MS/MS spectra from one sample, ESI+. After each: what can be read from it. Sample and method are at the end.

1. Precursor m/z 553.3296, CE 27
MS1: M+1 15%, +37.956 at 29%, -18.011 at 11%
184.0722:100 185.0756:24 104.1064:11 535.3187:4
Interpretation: A weak lead: LPC 18:2;O2, C26H50NO9P, [M+H]+. What was isolated is the M+1 isotope of that ion. Estimated probability 0.68. RT = 49 s

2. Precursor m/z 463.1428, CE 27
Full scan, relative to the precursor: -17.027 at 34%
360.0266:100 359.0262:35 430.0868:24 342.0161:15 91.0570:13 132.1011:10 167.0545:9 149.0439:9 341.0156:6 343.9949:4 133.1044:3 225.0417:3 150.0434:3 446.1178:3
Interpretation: Likely siloxane background ion. This scan alone may not settle the call. Estimated probability 0.92. RT = 51 s

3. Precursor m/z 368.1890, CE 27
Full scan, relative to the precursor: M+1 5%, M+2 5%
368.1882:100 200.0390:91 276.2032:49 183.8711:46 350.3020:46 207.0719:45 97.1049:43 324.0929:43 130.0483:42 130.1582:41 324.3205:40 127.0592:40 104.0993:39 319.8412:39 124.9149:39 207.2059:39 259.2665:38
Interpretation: Tentative composition C13H31NNaO9+. Another ion of the same compound would help confirm this. RT = 51 s

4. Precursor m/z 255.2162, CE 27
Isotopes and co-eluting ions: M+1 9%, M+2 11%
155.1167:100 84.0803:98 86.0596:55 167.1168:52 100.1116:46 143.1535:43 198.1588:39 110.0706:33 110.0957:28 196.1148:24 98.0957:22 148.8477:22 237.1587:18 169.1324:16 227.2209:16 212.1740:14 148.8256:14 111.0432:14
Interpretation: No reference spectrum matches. No confident formula. Precursor loses CO to 227.2209. Fragments with one fitting formula: 143.1535 C8H19N2+, 110.0957 C7H12N+, 100.1116 C6H14N+, 98.0957 C6H12N+, 86.0596 C4H8NO+, 84.0803 C5H10N+. RT = 44 s

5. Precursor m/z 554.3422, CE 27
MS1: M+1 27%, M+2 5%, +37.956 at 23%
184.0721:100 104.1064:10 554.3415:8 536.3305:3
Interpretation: Ion C26H53NO9P+, likely [M+H]+ of C26H52NO9P; structure open. Class: Glycerophospholipids. Estimated probability 0.97. RT = 52 s.
Fragment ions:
- 104.1064 = C5H14NO+
- 184.0721 = C5H15NO4P+
- 554.3415 = C26H53NO9P+ precursor
Candidates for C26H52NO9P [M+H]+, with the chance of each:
- CC(=O)OC(COCCCCCCCCCCCCCCCC(=O)O)COP(=O)([O-])OCC[N+](C)(C)C (9%)
- none of these (91%)

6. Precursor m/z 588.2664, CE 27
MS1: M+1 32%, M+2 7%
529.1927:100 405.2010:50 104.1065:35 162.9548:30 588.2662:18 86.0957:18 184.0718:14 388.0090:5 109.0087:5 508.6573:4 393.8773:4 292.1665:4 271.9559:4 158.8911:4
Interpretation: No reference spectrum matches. No confident formula. Precursor loses C3H9N to 529.1927. Fragments with one fitting formula: 104.1065 C5H14NO+, 86.0957 C5H12N+. RT = 47 s

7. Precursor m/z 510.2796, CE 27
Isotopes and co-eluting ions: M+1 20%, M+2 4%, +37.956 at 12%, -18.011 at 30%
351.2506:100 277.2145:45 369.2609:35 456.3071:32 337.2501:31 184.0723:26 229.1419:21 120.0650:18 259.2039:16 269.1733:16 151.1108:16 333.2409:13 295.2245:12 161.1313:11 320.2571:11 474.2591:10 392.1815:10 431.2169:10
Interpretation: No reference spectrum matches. Formula candidates: C23H45NO9P+ (94% of fragment height). Precursor loses C2H8NO4P to 369.2609. Fragments with one fitting formula: 161.1313 C12H17+, 120.0650 C4H10NO3+. RT = 51 s

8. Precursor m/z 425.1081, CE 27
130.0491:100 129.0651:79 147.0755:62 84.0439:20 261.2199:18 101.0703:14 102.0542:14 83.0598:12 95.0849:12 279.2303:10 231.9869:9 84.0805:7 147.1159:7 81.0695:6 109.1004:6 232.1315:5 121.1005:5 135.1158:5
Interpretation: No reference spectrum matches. No confident formula. Fragments with one fitting formula: 147.1159 C11H15+, 135.1158 C10H15+, 130.0491 C5H8NO3+, 121.1005 C9H13+, 109.1004 C8H13+, 102.0542 C4H8NO2+, 101.0703 C4H9N2O+, 95.0849 C7H11+, 84.0805 C5H10N+, 84.0439 C4H6NO+, 83.0598 C4H7N2+, 81.0695 C6H9+. The spectrum may be mixed. RT = 49 s

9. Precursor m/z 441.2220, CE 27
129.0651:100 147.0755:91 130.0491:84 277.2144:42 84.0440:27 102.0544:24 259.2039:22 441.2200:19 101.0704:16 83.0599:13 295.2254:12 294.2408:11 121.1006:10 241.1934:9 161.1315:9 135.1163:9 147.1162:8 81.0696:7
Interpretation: Tentative composition C21H33N2O8+. The call may need more than this one scan. Estimated probability 0.57. The spectrum may be mixed. RT = 49 s.
Fragment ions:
- 81.0696 = C6H9+
- 83.0599 = C4H7N2+
- 84.0440 = C4H6NO+
- 101.0704 = C4H9N2O+
- 102.0544 = C4H8NO2+
- 121.1006 = C9H13+
- 129.0651 = C5H9N2O2+
- 130.0491 = C5H8NO3+
- 135.1163 = C10H15+
- 147.0755 = C5H11N2O3+
- 147.1162 = C11H15+
- 161.1315 = C12H17+
- 241.1934 = C18H25+
- 259.2039 = C18H27O+ (loss of C3H6N2O7)
- 277.2144 = C18H29O2+ (loss of C3H4N2O6)
- 294.2408 = C18H32NO2+ (loss of C3HNO6)
- 295.2254 = C18H31O3+ (loss of C3H2N2O5)
- 441.2200 = C21H33N2O8+ precursor

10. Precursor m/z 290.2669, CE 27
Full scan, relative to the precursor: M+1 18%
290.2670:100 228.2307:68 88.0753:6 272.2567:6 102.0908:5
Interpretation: Ion C16H36NO3+, likely [M+H]+ of C16H35NO3; structure open. Estimated probability 0.81. RT = 49 s.
Fragment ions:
- 88.0753 = C4H10NO+
- 102.0908 = C5H12NO+ (loss of C11H24O2)
- 228.2307 = C14H30NO+ (loss of C2H6O2)
- 272.2567 = C16H34NO2+ (loss of H2O)
- 290.2670 = C16H36NO3+ precursor
Candidates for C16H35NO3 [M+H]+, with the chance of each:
- N,N-bis(2-hydroxyethyl)dodecan-1-amine oxide, CCCCCCCCCCCC[N+]([O-])(CCO)CCO (23%)
- 2-[decyl-[2-(2-hydroxyethoxy)ethyl]amino]ethanol, CCCCCCCCCCN(CCO)CCOCCO (21%)
- 1-[bis(2-hydroxyethyl)amino]dodecan-2-ol, CCCCCCCCCCC(O)CN(CCO)CCO (5%)
- none of these (51%)

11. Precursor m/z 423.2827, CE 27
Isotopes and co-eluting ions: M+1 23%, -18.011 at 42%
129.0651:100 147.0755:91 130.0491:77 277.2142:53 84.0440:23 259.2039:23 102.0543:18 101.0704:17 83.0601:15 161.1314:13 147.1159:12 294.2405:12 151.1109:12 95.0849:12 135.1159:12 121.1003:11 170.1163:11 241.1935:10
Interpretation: Ion C23H39N2O5+, likely [M+H]+ of C23H38N2O5; structure open. Class: Carboxylic acids and derivatives. This scan alone may not settle the call. Estimated probability 0.90. RT = 50 s.
Fragment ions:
- 83.0601 = C4H7N2+
- 84.0440 = C4H6NO+
- 95.0849 = C7H11+
- 101.0704 = C4H9N2O+
- 102.0543 = C4H8NO2+
- 121.1003 = C9H13+
- 129.0651 = C5H9N2O2+
- 130.0491 = C5H8NO3+
- 135.1159 = C10H15+
- 147.0755 = C5H11N2O3+
- 147.1159 = C11H15+
- 151.1109 = C10H15O+
- 161.1314 = C12H17+
- 170.1163 = C9H16NO2+
- 241.1935 = C18H25+ (loss of C5H14N2O5)
- 259.2039 = C18H27O+ (loss of C5H12N2O4)
- 277.2142 = C18H29O2+ (loss of C5H10N2O3)
- 294.2405 = C18H32NO2+ (loss of C5H7NO3)

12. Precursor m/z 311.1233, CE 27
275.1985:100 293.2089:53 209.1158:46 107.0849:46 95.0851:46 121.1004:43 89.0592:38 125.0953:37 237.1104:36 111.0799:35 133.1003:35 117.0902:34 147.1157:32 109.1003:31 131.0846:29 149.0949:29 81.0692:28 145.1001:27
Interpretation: Tentative composition C14H19N2O6+. The call may need more than this one scan. Estimated probability 0.73. The spectrum may be mixed. RT = 45 s.
Fragment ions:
- 81.0692 = C6H9+
- 89.0592 = C4H9O2+
- 95.0851 = C7H11+
- 107.0849 = C8H11+
- 109.1003 = C8H13+
- 111.0799 = C7H11O+
- 117.0902 = C6H13O2+ (loss of C8H6N2O4)
- 121.1004 = C9H13+ (loss of C5H6N2O6)
- 125.0953 = C8H13O+ (loss of C6H6N2O5)
- 131.0846 = C10H11+ (loss of C4H8N2O6)
- 133.1003 = C10H13+ (loss of C4H6N2O6)
- 145.1001 = C11H13+ (loss of C3H6N2O6)
- 147.1157 = C11H15+ (loss of C3H4N2O6)
- 149.0949 = C10H13O+ (loss of C4H6N2O5)
- 209.1158 = C12H17O3+ (loss of C2H2N2O3)
- 237.1104 = C13H17O4+ (loss of CH2N2O2)

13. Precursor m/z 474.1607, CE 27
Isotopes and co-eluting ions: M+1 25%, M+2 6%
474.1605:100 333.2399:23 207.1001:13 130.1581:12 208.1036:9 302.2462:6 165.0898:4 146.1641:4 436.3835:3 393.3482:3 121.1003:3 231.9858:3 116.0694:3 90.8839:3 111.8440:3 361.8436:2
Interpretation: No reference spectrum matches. No confident formula. Fragments with one fitting formula: 146.1641 C7H20N3+, 130.1581 C8H20N+, 121.1003 C9H13+, 116.0694 C5H10NO2+. RT = 48 s

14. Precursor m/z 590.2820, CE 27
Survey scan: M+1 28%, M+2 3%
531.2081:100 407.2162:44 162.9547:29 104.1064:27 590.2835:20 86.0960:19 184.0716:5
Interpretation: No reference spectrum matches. Formula candidates: C23H51ClNNaO10P+ (90% of fragment height). If C23H51ClNNaO10P+: assigned ions: 531.2081 C20H42ClNaO10P+, 104.1064 C5H14NO+, 86.0960 C5H12N+. Precursor loses C3H9N to 531.2081. RT = 47 s

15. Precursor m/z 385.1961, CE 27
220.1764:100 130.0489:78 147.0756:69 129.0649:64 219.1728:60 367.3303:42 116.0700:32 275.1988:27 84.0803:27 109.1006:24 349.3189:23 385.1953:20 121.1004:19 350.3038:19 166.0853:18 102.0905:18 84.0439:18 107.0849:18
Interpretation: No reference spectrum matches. Formula candidates: C18H29N2O7+ (78% of fragment height). Fragments with one fitting formula: 130.0489 C5H8NO3+, 121.1004 C9H13+, 116.0700 C5H10NO2+, 109.1006 C8H13+, 107.0849 C8H11+, 84.0803 C5H10N+, 84.0439 C4H6NO+. The spectrum may be mixed. RT = 47 s

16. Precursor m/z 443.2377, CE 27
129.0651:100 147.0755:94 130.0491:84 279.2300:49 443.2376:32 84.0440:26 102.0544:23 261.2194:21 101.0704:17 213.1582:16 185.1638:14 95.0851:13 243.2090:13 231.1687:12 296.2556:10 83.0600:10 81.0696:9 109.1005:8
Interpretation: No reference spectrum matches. Formula candidates: C21H35N2O8+ (100% of fragment height). Fragments with one fitting formula: 130.0491 C5H8NO3+, 109.1005 C8H13+, 102.0544 C4H8NO2+, 101.0704 C4H9N2O+, 95.0851 C7H11+, 84.0440 C4H6NO+, 83.0600 C4H7N2+, 81.0696 C6H9+. The spectrum may be mixed. RT = 47 s

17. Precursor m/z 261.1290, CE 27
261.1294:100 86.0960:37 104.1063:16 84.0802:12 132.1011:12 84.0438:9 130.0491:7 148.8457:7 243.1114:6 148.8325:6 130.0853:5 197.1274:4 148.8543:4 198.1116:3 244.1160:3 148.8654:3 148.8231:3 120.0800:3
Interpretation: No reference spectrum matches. No confident formula. The spectrum may be mixed. RT = 42 s

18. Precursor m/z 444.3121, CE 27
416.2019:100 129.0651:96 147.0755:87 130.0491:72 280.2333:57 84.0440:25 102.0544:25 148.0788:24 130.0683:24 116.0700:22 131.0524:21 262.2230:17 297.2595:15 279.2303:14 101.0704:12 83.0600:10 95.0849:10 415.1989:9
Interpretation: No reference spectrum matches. No confident formula. Fragments with one fitting formula: 130.0491 C5H8NO3+, 116.0700 C5H10NO2+, 102.0544 C4H8NO2+, 101.0704 C4H9N2O+, 95.0849 C7H11+, 84.0440 C4H6NO+, 83.0600 C4H7N2+. The spectrum may be mixed. RT = 52 s

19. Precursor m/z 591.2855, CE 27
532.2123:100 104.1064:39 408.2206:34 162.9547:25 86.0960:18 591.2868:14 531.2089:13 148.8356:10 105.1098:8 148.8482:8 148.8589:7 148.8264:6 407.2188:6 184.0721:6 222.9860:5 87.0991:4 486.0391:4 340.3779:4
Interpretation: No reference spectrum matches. No confident formula. Precursor loses C3H9N to 532.2123. Fragments with one fitting formula: 104.1064 C5H14NO+, 86.0960 C5H12N+. RT = 51 s

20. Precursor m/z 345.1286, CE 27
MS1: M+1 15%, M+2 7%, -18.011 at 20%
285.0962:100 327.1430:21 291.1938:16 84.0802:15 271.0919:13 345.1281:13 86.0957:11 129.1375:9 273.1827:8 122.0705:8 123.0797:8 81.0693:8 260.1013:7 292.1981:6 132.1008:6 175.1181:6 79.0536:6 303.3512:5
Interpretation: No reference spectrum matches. Formula candidates: C14H21N2O8+ (67% of fragment height). Fragments with one fitting formula: 129.1375 C7H17N2+, 86.0957 C5H12N+, 84.0802 C5H10N+, 81.0693 C6H9+, 79.0536 C6H7+. RT = 47 s

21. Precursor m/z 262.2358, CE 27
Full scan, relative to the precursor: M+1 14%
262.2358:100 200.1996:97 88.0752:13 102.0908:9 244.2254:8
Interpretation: [M+H]+ of C14H31NO3; best candidate, uncertain: 2-[2-(2-hydroxyethoxy)ethyl-octylamino]ethanol, CCCCCCCCN(CCO)CCOCCO. Class: Organonitrogen compounds. Estimated probability 0.70. RT = 43 s.
Fragment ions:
- 88.0752 = C4H10NO+ (loss of C10H22O2)
- 102.0908 = C5H12NO+ (loss of C9H20O2)
- 200.1996 = C12H26NO+ (loss of C2H6O2)
- 244.2254 = C14H30NO2+ (loss of H2O)
- 262.2358 = C14H32NO3+ precursor
Candidates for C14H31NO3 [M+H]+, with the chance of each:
- 2-[2-(2-hydroxyethoxy)ethyl-octylamino]ethanol, CCCCCCCCN(CCO)CCOCCO (70%)
- none of these (30%)

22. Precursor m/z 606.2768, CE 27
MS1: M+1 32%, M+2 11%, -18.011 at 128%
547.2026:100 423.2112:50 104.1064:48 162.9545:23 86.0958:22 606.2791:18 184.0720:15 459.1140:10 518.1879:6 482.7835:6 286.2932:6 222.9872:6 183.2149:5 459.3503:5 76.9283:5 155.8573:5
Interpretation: A weak lead: PC 18:1;O2, C26H50NO10P, [M+K]+. Another ion of the same compound would help confirm this. Estimated probability 0.55. RT = 45 s.
Fragment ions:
- 86.0958 = C5H12N+
- 104.1064 = C5H14NO+
- 162.9545 = C2H5KO4P+
- 518.1879 = C21H38KNO9P+ (loss of C5H12O)
- 547.2026 = C23H41KO10P+ (loss of C3H9N)
- 606.2791 = C26H50KNO10P+ precursor

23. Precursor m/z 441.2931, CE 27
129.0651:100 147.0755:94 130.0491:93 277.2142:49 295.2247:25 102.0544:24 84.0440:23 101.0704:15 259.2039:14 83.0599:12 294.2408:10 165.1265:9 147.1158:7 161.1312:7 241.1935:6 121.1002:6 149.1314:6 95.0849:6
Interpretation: Ion C23H41N2O6+, likely [M+H]+ of C23H40N2O6; structure open. Class: Carboxylic acids and derivatives. This scan alone may not settle the call. Estimated probability 0.84. The spectrum may be mixed. RT = 52 s.
Fragment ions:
- 83.0599 = C4H7N2+
- 84.0440 = C4H6NO+
- 95.0849 = C7H11+
- 101.0704 = C4H9N2O+
- 102.0544 = C4H8NO2+
- 121.1002 = C9H13+
- 129.0651 = C5H9N2O2+
- 130.0491 = C5H8NO3+
- 147.0755 = C5H11N2O3+
- 147.1158 = C11H15+
- 149.1314 = C11H17+
- 161.1312 = C12H17+
- 165.1265 = C11H17O+
- 241.1935 = C18H25+
- 259.2039 = C18H27O+ (loss of C5H14N2O5)
- 277.2142 = C18H29O2+ (loss of C5H12N2O4)
- 294.2408 = C18H32NO2+ (loss of C5H9NO4)
- 295.2247 = C18H31O3+ (loss of C5H10N2O3)

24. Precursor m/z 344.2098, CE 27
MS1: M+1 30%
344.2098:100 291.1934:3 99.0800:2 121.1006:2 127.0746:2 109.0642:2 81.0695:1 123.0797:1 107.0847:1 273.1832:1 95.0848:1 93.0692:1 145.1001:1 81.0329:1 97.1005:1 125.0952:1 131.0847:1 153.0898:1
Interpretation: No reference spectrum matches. No confident formula. Fragments with one fitting formula: 145.1001 C11H13+, 131.0847 C10H11+, 121.1006 C9H13+, 107.0847 C8H11+, 97.1005 C7H13+, 95.0848 C7H11+, 93.0692 C7H9+, 81.0695 C6H9+. RT = 50 s

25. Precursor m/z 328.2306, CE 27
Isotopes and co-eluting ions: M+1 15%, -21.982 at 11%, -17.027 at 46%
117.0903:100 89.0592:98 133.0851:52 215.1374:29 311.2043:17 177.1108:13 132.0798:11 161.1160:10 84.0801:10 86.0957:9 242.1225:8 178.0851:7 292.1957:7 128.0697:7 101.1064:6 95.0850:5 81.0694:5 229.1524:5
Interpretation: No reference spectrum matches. No confident formula. Precursor loses NH3 to 311.2043. Fragments with one fitting formula: 101.1064 C5H13N2+, 95.0850 C7H11+, 89.0592 C4H9O2+, 86.0957 C5H12N+, 84.0801 C5H10N+, 81.0694 C6H9+. RT = 45 s

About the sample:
Sample origin: Helicoverpa armigera
Acquired on: Thermo Fusion Tribrid Orbitrap
This injection: medium: artificial diet; treatment: artificial diet with rCanPI-7 protease inhibitor; time: early response (0.5-6 h); method: positive mode; material: whole larvae; chromatography: Reversed phase; ACQUITY UPLC HSS T3 (100 x 2.1mm,1.8um)
Study: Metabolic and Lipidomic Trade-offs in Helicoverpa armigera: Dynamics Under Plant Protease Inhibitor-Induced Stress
